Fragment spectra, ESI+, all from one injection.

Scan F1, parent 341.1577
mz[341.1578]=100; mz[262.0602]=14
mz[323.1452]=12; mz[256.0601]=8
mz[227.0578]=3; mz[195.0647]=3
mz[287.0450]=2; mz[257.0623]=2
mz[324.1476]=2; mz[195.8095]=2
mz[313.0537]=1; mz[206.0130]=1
Formula: undetermined. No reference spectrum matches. It comes off at 65 s.

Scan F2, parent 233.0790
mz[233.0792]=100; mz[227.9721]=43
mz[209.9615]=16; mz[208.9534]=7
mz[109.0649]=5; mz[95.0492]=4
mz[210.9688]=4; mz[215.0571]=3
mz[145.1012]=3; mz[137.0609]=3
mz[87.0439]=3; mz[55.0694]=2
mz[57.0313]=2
Best ion formula, uncertain: C11H14NaO4+. This scan alone may not settle the call. It comes off at 67 s.

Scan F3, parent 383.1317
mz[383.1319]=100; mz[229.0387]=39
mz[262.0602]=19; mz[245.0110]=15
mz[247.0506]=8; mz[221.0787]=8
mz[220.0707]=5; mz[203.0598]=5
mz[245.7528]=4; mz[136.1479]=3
Best ion formula, uncertain: C16H24NaO9+. This scan alone may not settle the call. It comes off at 68 s.

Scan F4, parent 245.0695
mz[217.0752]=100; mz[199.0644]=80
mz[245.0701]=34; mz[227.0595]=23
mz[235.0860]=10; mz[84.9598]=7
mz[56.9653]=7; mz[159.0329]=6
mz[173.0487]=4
Likely metal adduct ion. It comes off at 48 s.

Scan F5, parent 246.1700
mz[187.0969]=100 <C9H15O4+>; mz[246.1705]=44 <C12H24NO4+ (precursor)>
mz[99.0443]=18 <C5H7O2+>; mz[217.0753]=14
mz[115.0757]=13 <C6H11O2+>; mz[199.0645]=11
mz[218.0782]=9; mz[69.0703]=8 <C5H9+>
Likely formula C12H24NO4 ([M]+, ion C12H24NO4+). Likely class: Organonitrogen compounds. It comes off at 57 s.

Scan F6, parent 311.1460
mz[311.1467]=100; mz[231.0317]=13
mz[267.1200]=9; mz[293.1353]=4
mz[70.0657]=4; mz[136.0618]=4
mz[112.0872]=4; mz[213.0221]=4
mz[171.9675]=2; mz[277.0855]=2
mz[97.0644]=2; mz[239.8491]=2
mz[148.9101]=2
Mass differences fit H2O to 293.1353. Small ions: 70.0657 C4H8N+. Formula: undetermined. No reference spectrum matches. It comes off at 60 s.

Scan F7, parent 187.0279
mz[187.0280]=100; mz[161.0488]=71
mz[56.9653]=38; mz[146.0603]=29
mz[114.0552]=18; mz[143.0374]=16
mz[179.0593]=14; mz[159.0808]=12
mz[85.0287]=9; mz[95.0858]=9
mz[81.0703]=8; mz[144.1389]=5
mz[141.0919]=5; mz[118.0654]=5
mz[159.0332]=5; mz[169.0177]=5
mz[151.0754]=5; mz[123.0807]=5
Probably not a sample metabolite as such: calcium adduct ion, CaC7H10NONa+. It comes off at 56 s.

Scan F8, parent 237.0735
mz[237.0739]=100 <C10H14NaO5+ (precursor)>; mz[109.0648]=7 <C7H9O+>
mz[177.0909]=7; mz[215.0589]=5
mz[135.0801]=5; mz[149.0961]=5
mz[219.0626]=4 <C10H12NaO4+>; mz[213.0213]=4
mz[93.0701]=3 <C7H9+>; mz[81.0701]=3 <C6H9+>
mz[99.0439]=3 <C5H7O2+>; mz[197.0110]=3
mz[97.0283]=3 <C5H5O2+>; mz[124.0761]=3
mz[105.0697]=3 <C8H9+>
Best ion formula, uncertain: C10H14NaO5+. It comes off at 63 s.

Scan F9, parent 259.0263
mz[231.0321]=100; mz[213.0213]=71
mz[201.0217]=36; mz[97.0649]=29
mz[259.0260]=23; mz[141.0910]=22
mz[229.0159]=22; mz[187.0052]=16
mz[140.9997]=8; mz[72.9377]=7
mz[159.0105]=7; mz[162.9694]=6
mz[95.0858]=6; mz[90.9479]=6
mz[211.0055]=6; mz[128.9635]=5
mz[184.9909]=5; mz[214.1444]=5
Probably not a sample metabolite as such: iron adduct ion, FeC9H15O5+. It comes off at 62 s.

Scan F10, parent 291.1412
mz[259.1156]=100 <C10H20NaO6+>; mz[139.0392]=54 <C7H7O3+>
mz[291.1421]=32 <C11H24NaO7+ (precursor)>; mz[123.0442]=27 <C7H7O2+>
mz[147.0442]=11; mz[165.0548]=9
mz[207.0657]=6
Best ion formula, uncertain: C11H24NaO7+. Another ion of the same compound would help confirm this. It comes off at 63 s.

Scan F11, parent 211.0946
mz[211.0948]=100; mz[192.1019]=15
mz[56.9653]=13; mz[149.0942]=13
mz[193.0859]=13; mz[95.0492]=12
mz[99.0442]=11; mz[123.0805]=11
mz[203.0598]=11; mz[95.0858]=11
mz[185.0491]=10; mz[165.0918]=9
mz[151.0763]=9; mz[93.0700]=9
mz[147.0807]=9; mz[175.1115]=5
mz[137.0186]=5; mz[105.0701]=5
Best ion formula, uncertain: C9H16NaO4+. This spectrum alone may not be enough to confirm it. It comes off at 61 s.

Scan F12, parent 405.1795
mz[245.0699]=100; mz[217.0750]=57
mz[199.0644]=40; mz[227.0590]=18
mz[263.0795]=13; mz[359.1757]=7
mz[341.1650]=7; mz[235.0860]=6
Tentative formulas, best first: C16H29N4O6S+ (85% of fragment height). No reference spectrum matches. It comes off at 50 s.

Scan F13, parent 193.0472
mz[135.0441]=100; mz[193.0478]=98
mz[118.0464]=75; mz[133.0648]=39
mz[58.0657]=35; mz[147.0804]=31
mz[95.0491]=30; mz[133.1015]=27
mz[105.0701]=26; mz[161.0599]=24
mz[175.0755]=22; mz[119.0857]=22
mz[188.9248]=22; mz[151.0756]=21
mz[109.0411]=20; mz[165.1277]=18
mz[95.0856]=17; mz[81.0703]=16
Best ion formula, uncertain: C8H10NaO4+. It comes off at 53 s.

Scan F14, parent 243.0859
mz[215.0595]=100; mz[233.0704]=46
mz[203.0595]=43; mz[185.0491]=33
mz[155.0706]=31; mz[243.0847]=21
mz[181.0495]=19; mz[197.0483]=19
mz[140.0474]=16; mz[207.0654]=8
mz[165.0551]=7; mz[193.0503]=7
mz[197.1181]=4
Likely formula C11H14O6 ([M+H]+, ion C11H15O6+). Some main peaks are unassigned, so the spectrum may be mixed. It comes off at 58 s.

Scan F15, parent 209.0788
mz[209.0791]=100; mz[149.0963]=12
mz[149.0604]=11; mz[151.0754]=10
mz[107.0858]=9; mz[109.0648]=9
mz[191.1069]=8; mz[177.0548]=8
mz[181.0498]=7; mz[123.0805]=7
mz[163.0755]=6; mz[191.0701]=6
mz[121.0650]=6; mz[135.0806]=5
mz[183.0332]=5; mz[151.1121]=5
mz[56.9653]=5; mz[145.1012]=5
Best ion formula, uncertain: C9H14NaO4+. This scan alone may not settle the call. It comes off at 68 s.

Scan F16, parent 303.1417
mz[303.1410]=100 <C12H24NaO7+ (precursor)>; mz[151.0395]=73 <C8H7O3+>
mz[123.0442]=35 <C7H7O2+>; mz[139.0391]=14 <C7H7O3+>
mz[147.0446]=13 <C9H7O2+>; mz[58.0657]=10
mz[163.0388]=10; mz[193.0496]=9
mz[165.0547]=8 <C9H9O3+>; mz[203.8071]=7
mz[218.8331]=7; mz[214.9312]=7
Best ion formula, uncertain: C12H24NaO7+. Another ion of the same compound would help confirm this. It comes off at 66 s.

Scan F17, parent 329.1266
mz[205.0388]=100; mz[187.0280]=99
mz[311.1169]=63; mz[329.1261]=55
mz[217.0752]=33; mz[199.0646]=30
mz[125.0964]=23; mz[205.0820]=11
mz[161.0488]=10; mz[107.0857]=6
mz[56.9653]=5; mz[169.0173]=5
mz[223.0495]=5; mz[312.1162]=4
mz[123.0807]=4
Mass differences fit H2O to 311.1169. Small ions: 107.0857 C8H11+. Formula: undetermined. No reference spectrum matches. It comes off at 51 s.

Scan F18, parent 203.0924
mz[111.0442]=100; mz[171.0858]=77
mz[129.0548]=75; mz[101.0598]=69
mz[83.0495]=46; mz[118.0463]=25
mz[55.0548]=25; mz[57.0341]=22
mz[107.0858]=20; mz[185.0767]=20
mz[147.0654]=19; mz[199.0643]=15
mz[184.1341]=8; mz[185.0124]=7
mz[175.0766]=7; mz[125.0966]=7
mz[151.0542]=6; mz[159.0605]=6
Mass differences fit C6H10O4 to 57.0341. Small ions: 129.0548 C6H9O3+, 111.0442 C6H7O2+, 101.0598 C5H9O2+, 83.0495 C5H7O+, 57.0341 C3H5O+, 55.0548 C4H7+. Formula: undetermined. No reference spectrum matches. It comes off at 50 s.

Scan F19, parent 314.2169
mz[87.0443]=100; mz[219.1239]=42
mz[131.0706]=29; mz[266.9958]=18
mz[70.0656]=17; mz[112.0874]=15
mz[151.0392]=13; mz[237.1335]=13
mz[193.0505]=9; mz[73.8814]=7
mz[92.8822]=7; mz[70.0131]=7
Small ions: 87.0443 C4H7O2+, 70.0656 C4H8N+. Formula: undetermined. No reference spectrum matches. It comes off at 68 s.

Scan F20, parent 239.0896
mz[239.0887]=100 <C10H16NaO5+ (precursor)>; mz[89.0600]=22 <C4H9O2+>
mz[221.0790]=12 <C10H14NaO4+>; mz[133.0863]=11
mz[99.0441]=8 <C5H7O2+>; mz[179.0700]=5 <C10H11O3+>
mz[175.0758]=5; mz[116.9664]=5
mz[193.0859]=4; mz[95.0857]=4 <C7H11+>
mz[220.1334]=4; mz[109.0650]=4 <C7H9O+>
mz[179.0330]=4; mz[137.0233]=4 <C7H5O3+>
mz[95.0494]=3 <C6H7O+>; mz[81.0701]=3 <C6H9+>
mz[123.0806]=3; mz[221.0300]=3
Likely formula C10H16O5 ([M+Na]+, ion C10H16NaO5+). This scan alone may not settle the call. It comes off at 62 s.

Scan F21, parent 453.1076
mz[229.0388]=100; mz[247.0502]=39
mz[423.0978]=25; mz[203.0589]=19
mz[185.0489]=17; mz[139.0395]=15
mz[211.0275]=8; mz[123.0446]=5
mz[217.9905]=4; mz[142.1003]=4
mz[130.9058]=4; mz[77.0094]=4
Mass differences fit CH2O to 423.0978. Small ions: 139.0395 C7H7O3+. Tentative formulas, best first: C18H21N4O8S+ (88% of fragment height). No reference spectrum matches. It comes off at 68 s.

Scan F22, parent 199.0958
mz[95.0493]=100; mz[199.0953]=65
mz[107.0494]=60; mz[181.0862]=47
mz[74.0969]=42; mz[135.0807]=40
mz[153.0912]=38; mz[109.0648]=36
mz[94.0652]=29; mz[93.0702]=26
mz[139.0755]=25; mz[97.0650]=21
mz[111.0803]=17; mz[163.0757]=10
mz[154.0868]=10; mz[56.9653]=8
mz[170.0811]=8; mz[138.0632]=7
Mass differences fit H2O to 181.0862, 2 H2O to 163.0757, CH2O2 to 153.0912, C2H4O2 to 139.0755. Small ions: 154.0868 C8H12NO2+, 107.0494 C7H7O+, 97.0650 C6H9O+, 95.0493 C6H7O+, 94.0652 C6H8N+, 93.0702 C7H9+. Formula: undetermined. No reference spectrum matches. It comes off at 67 s.

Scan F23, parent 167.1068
mz[109.0649]=100 <C7H9O+>; mz[149.0600]=85
mz[167.1069]=85 <C10H15O2+ (precursor)>; mz[107.0857]=75 <C8H11+>
mz[149.0964]=56 <C10H13O+>; mz[125.0963]=51
mz[121.0649]=51 <C8H9O+>; mz[125.0600]=47 <C7H9O2+>
mz[93.0700]=43 <C7H9+>; mz[81.0701]=37 <C6H9+>
mz[121.1013]=30; mz[79.0545]=29 <C6H7+>
mz[123.0807]=28; mz[139.0755]=25 <C8H11O2+>
mz[97.0650]=21 <C6H9O+>; mz[91.0544]=20 <C7H7+>
mz[107.0491]=17 <C7H7O+>; mz[131.0858]=16 <C10H11+>
Likely formula C10H14O2 ([M+H]+, ion C10H15O2+). It comes off at 62 s.

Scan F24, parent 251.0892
mz[251.0895]=100 <C11H16NaO5+ (precursor)>; mz[125.0962]=11
mz[143.1066]=4 <C8H15O2+>; mz[107.0858]=4 <C8H11+>
mz[233.1157]=3; mz[109.0646]=2 <C7H9O+>
mz[95.0857]=2 <C7H11+>; mz[81.0701]=2 <C6H9+>
mz[191.0702]=2 <C11H11O3+>; mz[176.8449]=2
mz[99.0079]=2 <C4H3O3+>; mz[149.0599]=2 <C9H9O2+>
mz[85.0649]=2 <C5H9O+>
Best ion formula, uncertain: C11H16NaO5+. Another ion of the same compound would help confirm this. It comes off at 57 s.

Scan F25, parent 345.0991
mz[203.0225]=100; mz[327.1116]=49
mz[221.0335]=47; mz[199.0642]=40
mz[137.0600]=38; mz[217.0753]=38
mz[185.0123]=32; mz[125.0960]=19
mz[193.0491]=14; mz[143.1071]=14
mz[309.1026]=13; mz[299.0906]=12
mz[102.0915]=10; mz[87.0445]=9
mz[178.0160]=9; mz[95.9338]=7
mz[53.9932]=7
Small ions: 143.1071 C8H15O2+, 102.0915 C5H12NO+, 87.0445 C4H7O2+. Formula: undetermined. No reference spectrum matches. It comes off at 54 s.

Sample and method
MS platform: Q Exactive
Run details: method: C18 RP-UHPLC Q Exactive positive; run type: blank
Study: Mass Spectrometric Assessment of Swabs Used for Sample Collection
